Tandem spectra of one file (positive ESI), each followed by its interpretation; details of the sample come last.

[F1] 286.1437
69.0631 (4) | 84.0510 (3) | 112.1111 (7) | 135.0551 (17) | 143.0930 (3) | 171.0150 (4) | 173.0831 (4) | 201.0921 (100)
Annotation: Best ion formula, uncertain: C17H20NO3+. Retention time: 11.5 min.

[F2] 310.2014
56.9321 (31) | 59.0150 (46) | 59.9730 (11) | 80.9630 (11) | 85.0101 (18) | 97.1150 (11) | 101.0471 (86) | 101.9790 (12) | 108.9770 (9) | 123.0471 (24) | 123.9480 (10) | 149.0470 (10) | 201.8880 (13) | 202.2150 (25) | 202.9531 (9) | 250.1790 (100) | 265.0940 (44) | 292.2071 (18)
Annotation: Ion formula C17H28NO4+; adduct and structure open. Retention time: 11.5 min.

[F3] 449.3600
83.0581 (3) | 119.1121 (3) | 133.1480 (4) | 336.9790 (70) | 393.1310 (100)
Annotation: Ion formula C26H50NaO4+; adduct and structure open. Another ion of the same compound would help confirm this. Much of the strong signal is not assigned to this ion. Retention time: 11.5 min.

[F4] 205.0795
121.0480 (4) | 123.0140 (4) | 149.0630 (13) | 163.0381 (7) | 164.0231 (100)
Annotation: Best ion formula, uncertain: C11H13N2S+. A better scan would help confirm this. Much of the strong signal is not assigned to this ion. Retention time: 11.5 min.

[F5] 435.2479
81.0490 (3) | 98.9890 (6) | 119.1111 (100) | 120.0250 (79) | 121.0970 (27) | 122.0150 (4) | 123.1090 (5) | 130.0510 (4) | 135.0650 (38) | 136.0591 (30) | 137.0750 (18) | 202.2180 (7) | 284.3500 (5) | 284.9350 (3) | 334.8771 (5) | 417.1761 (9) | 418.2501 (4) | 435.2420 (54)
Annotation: Not annotated. Retention time: 11.5 min.

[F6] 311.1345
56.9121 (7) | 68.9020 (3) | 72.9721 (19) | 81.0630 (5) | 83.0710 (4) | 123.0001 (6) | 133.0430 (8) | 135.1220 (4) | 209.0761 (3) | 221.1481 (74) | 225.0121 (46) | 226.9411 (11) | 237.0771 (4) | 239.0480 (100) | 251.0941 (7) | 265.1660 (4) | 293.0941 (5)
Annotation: Likely siloxane background ion. A better scan would help confirm this. Estimated probability 0.93. Retention time: 11.5 min.

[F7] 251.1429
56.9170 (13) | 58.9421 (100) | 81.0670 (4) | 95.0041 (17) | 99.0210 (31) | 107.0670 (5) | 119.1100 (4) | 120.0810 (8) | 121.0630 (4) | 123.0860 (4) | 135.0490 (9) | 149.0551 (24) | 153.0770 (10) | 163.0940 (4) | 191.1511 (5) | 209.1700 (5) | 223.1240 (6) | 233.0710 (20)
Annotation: No annotation. Retention time: 11.5 min.

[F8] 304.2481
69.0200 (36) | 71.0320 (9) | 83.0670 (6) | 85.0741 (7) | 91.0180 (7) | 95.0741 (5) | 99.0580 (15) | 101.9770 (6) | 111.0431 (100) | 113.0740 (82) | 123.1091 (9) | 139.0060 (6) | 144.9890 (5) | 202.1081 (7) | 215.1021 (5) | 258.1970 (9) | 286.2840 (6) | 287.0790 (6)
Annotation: Best ion formula, uncertain: C16H34NO4+. Estimated probability 0.66. Retention time: 11.5 min.
Fragment ions: 111.0431 C6H7O2+

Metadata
Source: Homo sapiens
Acquired on: Orbitrap Eclipse
Method: MS/MS in quadrupole linear ion trap
Material: plasma (NIST SRM 1950 reference material)
Study: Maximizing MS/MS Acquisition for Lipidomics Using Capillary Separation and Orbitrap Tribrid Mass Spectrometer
Tags: lipidomics, nanoLC, tribrid instrument
Repository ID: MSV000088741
